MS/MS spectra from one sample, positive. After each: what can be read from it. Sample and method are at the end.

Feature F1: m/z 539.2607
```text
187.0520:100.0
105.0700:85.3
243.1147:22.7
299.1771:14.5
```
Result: Small ions: 105.0700 C8H9+. Tentative formulas, best first: C24H44O11P+ 0.26; C29H40NaO8+ 0.12. It comes off at 286 s.

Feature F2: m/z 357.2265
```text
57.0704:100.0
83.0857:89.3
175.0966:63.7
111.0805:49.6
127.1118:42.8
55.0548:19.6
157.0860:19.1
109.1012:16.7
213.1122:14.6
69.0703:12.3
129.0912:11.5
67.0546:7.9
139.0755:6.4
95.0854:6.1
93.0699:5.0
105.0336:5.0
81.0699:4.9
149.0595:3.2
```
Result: Ion formula probably C19H33O6+. It comes off at 287 s.
Peak assignments: m/z 55.0548 C4H7+; m/z 57.0704 C4H9+; m/z 67.0546 C5H7+; m/z 69.0703 C5H9+; m/z 81.0699 C6H9+; m/z 83.0857 C6H11+; m/z 93.0699 C7H9+; m/z 95.0854 C7H11+; m/z 105.0336 C7H5O+; m/z 109.1012 C8H13+; m/z 111.0805 C7H11O+; m/z 127.1118 C8H15O+; m/z 129.0912 C7H13O2+; m/z 139.0755 C8H11O2+; m/z 157.0860 C8H13O3+; m/z 175.0966 C8H15O4+; m/z 213.1122 C11H17O4+

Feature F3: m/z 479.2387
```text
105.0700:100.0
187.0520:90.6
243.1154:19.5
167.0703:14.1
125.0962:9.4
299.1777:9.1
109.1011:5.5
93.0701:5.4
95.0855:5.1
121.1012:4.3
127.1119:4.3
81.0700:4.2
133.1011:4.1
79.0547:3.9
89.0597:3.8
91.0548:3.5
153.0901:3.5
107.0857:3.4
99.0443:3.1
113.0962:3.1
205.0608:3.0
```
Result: Small ions: 167.0703 C9H11O3+, 125.0962 C8H13O+, 109.1011 C8H13+, 105.0700 C8H9+, 95.0855 C7H11+, 93.0701 C7H9+. It comes off at 287 s.

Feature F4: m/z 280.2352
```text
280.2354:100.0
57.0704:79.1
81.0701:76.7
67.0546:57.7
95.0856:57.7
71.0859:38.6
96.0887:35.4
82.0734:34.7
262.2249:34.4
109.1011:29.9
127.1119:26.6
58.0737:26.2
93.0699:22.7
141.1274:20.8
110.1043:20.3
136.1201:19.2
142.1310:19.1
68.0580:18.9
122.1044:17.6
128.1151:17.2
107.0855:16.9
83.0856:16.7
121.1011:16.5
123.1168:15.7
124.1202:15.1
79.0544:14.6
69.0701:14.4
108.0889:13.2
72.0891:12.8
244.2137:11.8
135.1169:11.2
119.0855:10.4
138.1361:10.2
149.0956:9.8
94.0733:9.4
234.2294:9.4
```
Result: Composition C18H31O2+; not identified further. The selected precursor is its M+1 isotope peak. It comes off at 288 s.

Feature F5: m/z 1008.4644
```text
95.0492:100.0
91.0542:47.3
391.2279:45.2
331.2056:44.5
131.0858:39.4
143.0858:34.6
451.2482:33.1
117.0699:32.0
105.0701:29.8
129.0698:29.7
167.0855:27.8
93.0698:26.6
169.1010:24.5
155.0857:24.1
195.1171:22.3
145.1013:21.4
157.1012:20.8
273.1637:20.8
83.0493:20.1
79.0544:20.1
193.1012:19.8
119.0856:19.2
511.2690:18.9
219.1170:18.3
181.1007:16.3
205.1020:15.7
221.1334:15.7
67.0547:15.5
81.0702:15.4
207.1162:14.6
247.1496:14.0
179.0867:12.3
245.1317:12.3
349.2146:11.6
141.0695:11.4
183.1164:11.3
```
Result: Small ions: 169.1010 C13H13+, 157.1012 C12H13+, 155.0857 C12H11+, 145.1013 C11H13+, 143.0858 C11H11+, 141.0695 C11H9+, 131.0858 C10H11+, 129.0698 C10H9+, 119.0856 C9H11+, 117.0699 C9H9+, 105.0701 C8H9+, 95.0492 C6H7O+, 93.0698 C7H9+, 91.0542 C7H7+, 83.0493 C5H7O+, 81.0702 C6H9+, 79.0544 C6H7+, 67.0547 C5H7+. Commonly read as 91.0542 (benzyl or tropylium), though other structures fit. It comes off at 288 s.

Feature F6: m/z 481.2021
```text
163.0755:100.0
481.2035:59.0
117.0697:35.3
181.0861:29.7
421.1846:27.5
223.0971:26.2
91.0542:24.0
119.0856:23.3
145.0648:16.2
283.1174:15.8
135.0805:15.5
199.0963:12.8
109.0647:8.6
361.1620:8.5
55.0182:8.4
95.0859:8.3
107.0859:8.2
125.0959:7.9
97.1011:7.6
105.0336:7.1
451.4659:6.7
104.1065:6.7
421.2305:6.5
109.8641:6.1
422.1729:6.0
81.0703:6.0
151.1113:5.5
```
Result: Small ions: 151.1113 C10H15O+, 135.0805 C9H11O+, 125.0959 C8H13O+, 119.0856 C9H11+, 117.0697 C9H9+, 109.0647 C7H9O+, 107.0859 C8H11+, 97.1011 C7H13+, 95.0859 C7H11+, 91.0542 C7H7+, 81.0703 C6H9+, 55.0182 C3H3O+. Commonly read as 91.0542 (benzyl or tropylium), though other structures fit. It comes off at 291 s.

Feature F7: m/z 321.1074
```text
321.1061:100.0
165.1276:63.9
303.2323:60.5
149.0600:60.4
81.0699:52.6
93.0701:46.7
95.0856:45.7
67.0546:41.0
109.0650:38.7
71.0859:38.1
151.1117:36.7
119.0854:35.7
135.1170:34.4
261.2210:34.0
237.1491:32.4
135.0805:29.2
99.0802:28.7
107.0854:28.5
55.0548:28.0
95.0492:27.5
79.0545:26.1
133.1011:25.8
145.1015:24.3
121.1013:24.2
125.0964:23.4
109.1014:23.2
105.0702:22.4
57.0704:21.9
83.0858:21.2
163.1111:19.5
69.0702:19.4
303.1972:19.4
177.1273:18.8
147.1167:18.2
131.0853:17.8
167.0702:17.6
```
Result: Small ions: 151.1117 C10H15O+, 135.1170 C10H15+, 135.0805 C9H11O+, 133.1011 C10H13+, 131.0853 C10H11+, 125.0964 C8H13O+, 121.1013 C9H13+, 119.0854 C9H11+, 109.1014 C8H13+, 109.0650 C7H9O+, 107.0854 C8H11+, 105.0702 C8H9+, 99.0802 C6H11O+, 95.0856 C7H11+, 95.0492 C6H7O+, 93.0701 C7H9+, 83.0858 C6H11+, 81.0699 C6H9+, 79.0545 C6H7+, 71.0859 C5H11+, 69.0702 C5H9+, 67.0546 C5H7+. It comes off at 291 s.

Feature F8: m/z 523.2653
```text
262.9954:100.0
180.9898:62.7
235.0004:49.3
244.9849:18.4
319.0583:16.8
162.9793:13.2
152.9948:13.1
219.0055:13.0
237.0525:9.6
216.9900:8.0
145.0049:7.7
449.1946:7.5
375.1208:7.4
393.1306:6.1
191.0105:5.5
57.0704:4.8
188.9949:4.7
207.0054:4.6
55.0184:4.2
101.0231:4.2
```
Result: Ion formula probably C24H44O10P+. It comes off at 293 s.
Structure candidates for C24H43O10P [M+H]+, most likely first: CCCCOC(=O)CC(C(=O)OCCCC)P(=O)(O)C(CC(=O)OCCCC)C(=O)OCCCC (in silico) (0.22); not listed (0.78)
Peak assignments: m/z 55.0184 C3H3O+; m/z 57.0704 C4H9+; m/z 101.0231 C4H5O3+; m/z 145.0049 C5H6O3P+; m/z 152.9948 C3H6O5P+; m/z 162.9793 C4H4O5P+; m/z 180.9898 C4H6O6P+; m/z 188.9949 C6H6O5P+; m/z 191.0105 C6H8O5P+; m/z 207.0054 C6H8O6P+; m/z 216.9900 C7H6O6P+; m/z 219.0055 C7H8O6P+; m/z 235.0004 C7H8O7P+; m/z 237.0525 C8H14O6P+; m/z 244.9849 C8H6O7P+; m/z 262.9954 C8H8O8P+; m/z 393.1306 C16H26O9P+; m/z 449.1946 C20H34O9P+ (loss of C4H10O)

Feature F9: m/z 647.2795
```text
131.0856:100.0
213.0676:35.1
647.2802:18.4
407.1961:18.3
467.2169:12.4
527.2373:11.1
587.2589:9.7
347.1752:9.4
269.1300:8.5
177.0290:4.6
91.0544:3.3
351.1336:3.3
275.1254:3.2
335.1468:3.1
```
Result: Precursor loses C6H12O6 to 467.2169. Small ions: 131.0856 C10H11+. It comes off at 293 s.

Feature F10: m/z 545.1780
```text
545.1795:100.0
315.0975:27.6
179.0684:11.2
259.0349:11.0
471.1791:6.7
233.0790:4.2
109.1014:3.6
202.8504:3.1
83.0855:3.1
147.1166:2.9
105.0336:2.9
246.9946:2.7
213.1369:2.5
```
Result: Small ions: 147.1166 C11H15+, 109.1014 C8H13+, 83.0855 C6H11+. It comes off at 298 s.

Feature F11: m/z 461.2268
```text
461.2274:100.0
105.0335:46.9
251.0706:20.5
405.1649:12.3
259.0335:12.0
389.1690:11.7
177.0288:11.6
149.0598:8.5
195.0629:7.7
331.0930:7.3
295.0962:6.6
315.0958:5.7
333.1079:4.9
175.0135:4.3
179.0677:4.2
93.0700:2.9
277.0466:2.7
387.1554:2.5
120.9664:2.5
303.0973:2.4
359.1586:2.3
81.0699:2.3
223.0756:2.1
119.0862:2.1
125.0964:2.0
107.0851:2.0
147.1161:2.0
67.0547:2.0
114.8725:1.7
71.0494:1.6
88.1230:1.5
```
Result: Ion formula probably C20H39NaO8P+. This ion alone may not settle the call. It comes off at 298 s.
Peak assignments: m/z 67.0547 C5H7+; m/z 81.0699 C6H9+; m/z 93.0700 C7H9+; m/z 105.0335 C7H5O+; m/z 107.0851 C8H11+; m/z 119.0862 C9H11+; m/z 125.0964 C8H13O+; m/z 147.1161 C11H15+; m/z 149.0598 C9H9O2+; m/z 175.0135 C4H9NaO4P+; m/z 177.0288 C4H11NaO4P+; m/z 179.0677 C8H12NaO3+; m/z 195.0629 C8H12NaO4+; m/z 259.0335 C8H13NaO6P+; m/z 303.0973 C11H21NaO6P+; m/z 333.1079 C12H23NaO7P+; m/z 359.1586 C15H29NaO6P+; m/z 387.1554 C16H29NaO7P+ (loss of C4H10O); m/z 389.1690 C16H31NaO7P+ (loss of C4H8O); m/z 405.1649 C16H31NaO8P+ (loss of C4H8); m/z 461.2274 C20H39NaO8P+ (precursor)

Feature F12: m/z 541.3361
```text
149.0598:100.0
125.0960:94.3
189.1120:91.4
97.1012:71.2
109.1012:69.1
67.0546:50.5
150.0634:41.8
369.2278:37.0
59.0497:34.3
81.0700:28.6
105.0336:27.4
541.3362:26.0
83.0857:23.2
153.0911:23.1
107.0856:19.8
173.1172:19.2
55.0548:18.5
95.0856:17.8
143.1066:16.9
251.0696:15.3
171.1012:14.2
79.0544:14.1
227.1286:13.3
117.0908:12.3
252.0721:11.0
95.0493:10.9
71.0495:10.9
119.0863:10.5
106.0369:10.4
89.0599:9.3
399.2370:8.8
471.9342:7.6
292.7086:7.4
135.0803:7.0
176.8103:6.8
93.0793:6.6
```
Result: Small ions: 173.1172 C9H17O3+, 171.1012 C9H15O3+, 153.0911 C9H13O2+, 143.1066 C8H15O2+, 135.0803 C9H11O+, 125.0960 C8H13O+, 117.0908 C6H13O2+, 109.1012 C8H13+, 107.0856 C8H11+, 97.1012 C7H13+, 95.0856 C7H11+, 95.0493 C6H7O+, 89.0599 C4H9O2+, 83.0857 C6H11+, 81.0700 C6H9+, 79.0544 C6H7+, 71.0495 C4H7O+, 67.0546 C5H7+. Tentative formulas, best first: C29H49O9+ 0.31. It comes off at 298 s.

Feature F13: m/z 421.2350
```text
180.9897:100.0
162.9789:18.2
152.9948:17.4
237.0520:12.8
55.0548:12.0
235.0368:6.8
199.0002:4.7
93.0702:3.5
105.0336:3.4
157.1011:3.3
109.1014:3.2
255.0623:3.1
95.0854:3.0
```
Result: Ion formula probably C20H38O7P+. This ion alone may not settle the call. It comes off at 298 s.
Peak assignments: m/z 55.0548 C4H7+; m/z 152.9948 C3H6O5P+; m/z 162.9789 C4H4O5P+; m/z 180.9897 C4H6O6P+; m/z 199.0002 C4H8O7P+; m/z 235.0368 C8H12O6P+; m/z 237.0520 C8H14O6P+

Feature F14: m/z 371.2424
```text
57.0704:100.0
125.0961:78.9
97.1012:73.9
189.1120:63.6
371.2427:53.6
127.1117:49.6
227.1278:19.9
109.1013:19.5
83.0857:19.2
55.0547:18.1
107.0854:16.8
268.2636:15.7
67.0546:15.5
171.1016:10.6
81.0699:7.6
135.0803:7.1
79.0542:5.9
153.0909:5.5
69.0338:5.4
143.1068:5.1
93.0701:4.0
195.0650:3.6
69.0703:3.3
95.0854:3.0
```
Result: Ion formula probably C20H35O6+. It comes off at 299 s.
Peak assignments: m/z 55.0547 C4H7+; m/z 57.0704 C4H9+; m/z 67.0546 C5H7+; m/z 69.0338 C4H5O+; m/z 79.0542 C6H7+; m/z 81.0699 C6H9+; m/z 83.0857 C6H11+; m/z 97.1012 C7H13+; m/z 107.0854 C8H11+; m/z 109.1013 C8H13+; m/z 125.0961 C8H13O+; m/z 127.1117 C8H15O+; m/z 135.0803 C9H11O+; m/z 143.1068 C8H15O2+; m/z 153.0909 C9H13O2+; m/z 171.1016 C9H15O3+; m/z 189.1120 C9H17O4+; m/z 227.1278 C12H19O4+; m/z 371.2427 C20H35O6+ (precursor)

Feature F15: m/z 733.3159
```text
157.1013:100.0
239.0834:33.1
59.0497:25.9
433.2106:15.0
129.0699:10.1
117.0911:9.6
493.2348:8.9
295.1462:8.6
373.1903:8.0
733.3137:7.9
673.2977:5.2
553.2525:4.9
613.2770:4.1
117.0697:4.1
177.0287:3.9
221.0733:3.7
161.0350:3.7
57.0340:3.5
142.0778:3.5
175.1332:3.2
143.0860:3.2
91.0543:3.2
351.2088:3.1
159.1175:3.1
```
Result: Small ions: 157.1013 C12H13+, 129.0699 C10H9+, 117.0911 C6H13O2+. It comes off at 301 s.

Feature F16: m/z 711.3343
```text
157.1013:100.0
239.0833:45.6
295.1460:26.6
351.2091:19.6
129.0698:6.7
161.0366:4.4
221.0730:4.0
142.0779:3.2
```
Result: Small ions: 157.1013 C12H13+, 129.0698 C10H9+. Tentative formulas, best first: C32H56O15P+ 0.29; C37H52NaO12+ 0.26. It comes off at 301 s.

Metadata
Organism: Homo sapiens
Instrument: Q Exactive
This injection: treatment: bacteriophage therapy with antibiotics; method: C18 reverse phase, positive ESI, Q Exactive; clinical group: Staphylococcus aureus device infection; extract: ethanol-water (1:1); time: day 17; material: skin swab
Title: Bacteriophage
Tags: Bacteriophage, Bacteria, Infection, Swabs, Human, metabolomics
